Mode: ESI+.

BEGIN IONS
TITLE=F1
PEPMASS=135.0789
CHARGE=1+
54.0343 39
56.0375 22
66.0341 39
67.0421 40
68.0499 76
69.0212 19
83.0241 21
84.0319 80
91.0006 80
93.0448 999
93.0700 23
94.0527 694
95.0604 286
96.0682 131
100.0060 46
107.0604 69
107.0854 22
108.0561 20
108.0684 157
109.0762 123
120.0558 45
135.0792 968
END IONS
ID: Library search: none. No confident formula. Mass differences fit HCN to 108.0684. By mass alone: 107.0604 C6H7N2+, 95.0604 C5H7N2+, 93.0448 C5H5N2+, 68.0499 C4H6N+. RT = 412 s

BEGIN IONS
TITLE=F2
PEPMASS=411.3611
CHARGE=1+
57.0705 19 C4H9+
69.0702 25 C5H9+
71.0857 16 C5H11+
81.0700 192 C6H9+
83.0857 26 C6H11+
87.0441 49
93.0699 46 C7H9+
95.0854 63 C7H11+
97.1010 17 C7H13+
105.0700 13 C8H9+
107.0493 21 C7H7O+
107.0851 16 C8H11+
108.0237 12
109.1013 60 C8H13+
123.1166 15 C9H15+
133.1011 15
135.1170 18 C10H15+
145.1014 21 C11H13+
157.1017 20 C12H13+
159.1166 16 C12H15+
253.1924 16
411.3622 999 C29H47O+ precursor
END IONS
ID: Ion C29H47O+, likely [M+H]+ of C29H46O; structure open. Class: Steroids and steroid derivatives. RT = 412 s.
Possible structures (probability): Stigmasta-3,5-dien-7-one, CCC(CCC(C)C1CCC2C3C(=O)C=C4C=CCCC4(C)C3CCC12C)C(C)C as [M+H]+, p=0.32 | CCC(CCC(C)C1CCC2C3C(=O)C=C4CC(O)CCC4(C)C3CCC12C)C(C)C as [M+H-H2O]+, p=0.06 | Stigmasta-4,6-dien-3-one, CCC(CCC(C)C1CCC2C3C=CC4=CC(=O)CCC4(C)C3CCC12C)C(C)C as [M+H]+, p=0.04 | other, p=0.58

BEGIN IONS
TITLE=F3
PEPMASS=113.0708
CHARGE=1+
54.0343 141 C3H4N+ loss of C2H5NO
56.0499 14
58.0656 17
59.0608 11
60.0449 20
68.0498 19
69.0450 28
70.0529 18
70.0654 106 C4H8N+ loss of HNCO
71.0607 168 C3H7N2+ loss of C2H2O
72.0448 15
72.0811 44
83.0605 999 C4H7N2+ loss of CH2O
84.0638 15
85.0762 25
89.0021 36
95.0604 62 C5H7N2+ loss of H2O
96.0807 65
97.0761 19
98.0072 22
113.0709 122 C5H9N2O+ precursor
END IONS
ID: Ion C5H9N2O+, likely [M+H]+ of C5H8N2O; structure open. RT = 413 s

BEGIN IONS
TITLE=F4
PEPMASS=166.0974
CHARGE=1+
59.0608 31
68.0498 14
81.0448 27
83.0605 178 C4H7N2+ loss of C4H5NO
95.0606 40
97.0758 21
102.9565 13
107.0603 61 C6H7N2+ loss of C2H5NO
116.9719 14
120.0808 31
122.0713 581 C6H8N3+ loss of C2H4O
123.0667 26
123.0750 41
123.0915 14
124.0870 999 C6H10N3+ loss of C2H2O
125.0822 708
125.9723 40
138.0660 13
138.1023 25
148.0869 82 C8H10N3+ loss of H2O
150.1026 13
166.0975 340 C8H12N3O+ precursor
END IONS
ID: Ion C8H12N3O+, likely [M+H]+ of C8H11N3O; structure open. RT = 414 s.
Possible structures for C8H11N3O [M+H]+ (probability): N-[(2-methylpyrimidin-4-yl)methyl]acetamide, CC(=O)NCc1ccnc(C)n1, p=0.05 | CC(=O)Cc1cnc(C)nc1N (in silico), p=0.05 | Cc1ncc(CCC=O)c(N)n1 (in silico), p=0.03 | other, p=0.87

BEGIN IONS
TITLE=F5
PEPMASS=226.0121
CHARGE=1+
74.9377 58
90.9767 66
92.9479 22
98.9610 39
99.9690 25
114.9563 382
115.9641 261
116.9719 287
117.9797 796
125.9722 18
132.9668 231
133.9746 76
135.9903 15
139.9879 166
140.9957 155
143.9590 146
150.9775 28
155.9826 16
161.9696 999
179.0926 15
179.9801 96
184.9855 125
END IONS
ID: Likely inorganic or metal-containing ion. RT = 417 s

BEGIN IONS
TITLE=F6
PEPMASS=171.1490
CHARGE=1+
55.0548 62 C4H7+
59.0610 15
69.0701 9
72.0447 474 C3H6NO+ loss of C6H13N
83.0604 11
83.0858 144 C6H11+ loss of C3H8N2O
89.0710 781 C3H9N2O+ loss of C6H10
97.1014 20
111.0801 13
111.0917 9
112.0754 13
113.1074 17
124.0871 12
127.0980 11
128.1436 9
130.0609 15
153.0914 9
154.1335 19
171.1492 999 C9H19N2O+ precursor
END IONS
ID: Tentatively 3-Cyclohexyl-1,1-dimethylurea, CN(C)C(=O)NC1CCCCC1 or a related isomer (C9H18N2O, [M+H]+). RT = 418 s.
Possible structures for C9H18N2O [M+H]+ (probability): 3-Cyclohexyl-1,1-dimethylurea, CN(C)C(=O)NC1CCCCC1, p=0.33 | other, p=0.67

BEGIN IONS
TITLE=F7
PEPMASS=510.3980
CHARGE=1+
57.0340 437 C3H5O+
57.0704 343 C4H9+
69.0705 50 C5H9+
71.0858 486 C5H11+
73.0287 743 C3H5O2+
81.0698 57 C6H9+
83.0855 53 C6H11+
85.1012 284 C6H13+
87.0442 70 C4H7O2+
89.0597 999 C4H9O2+
95.0854 54 C7H11+
115.0751 61 C6H11O2+
133.0858 575
157.1226 92 C9H17O2+
177.1125 216 C8H17O4+
236.2371 516 C16H30N+
250.2531 52 C17H32N+
254.2478 225 C16H32NO+
264.2676 658 C18H34N+
282.2787 73
283.1739 395 C12H27O7+
465.3745 63
END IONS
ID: Best ion formula, uncertain: C26H56NO8+. This scan alone may not settle the call. RT = 418 s

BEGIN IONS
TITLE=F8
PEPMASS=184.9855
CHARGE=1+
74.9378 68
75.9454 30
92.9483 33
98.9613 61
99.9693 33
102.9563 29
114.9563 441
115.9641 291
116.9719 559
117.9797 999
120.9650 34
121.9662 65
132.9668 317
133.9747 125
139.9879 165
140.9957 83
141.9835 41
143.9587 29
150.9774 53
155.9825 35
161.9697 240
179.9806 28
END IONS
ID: Likely inorganic or metal-containing ion. RT = 419 s

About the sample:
Organism or sample type: Homo sapiens
Mass spectrometer: Q Exactive
Study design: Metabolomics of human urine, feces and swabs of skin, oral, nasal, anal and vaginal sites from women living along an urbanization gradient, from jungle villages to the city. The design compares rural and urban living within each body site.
Extract: ethanol-water (9:1)
Method: C18 positive ESI, Q Exactive
Material: anal region
Clinical group: healthy
Project: Amerindians UrbanizationGradient
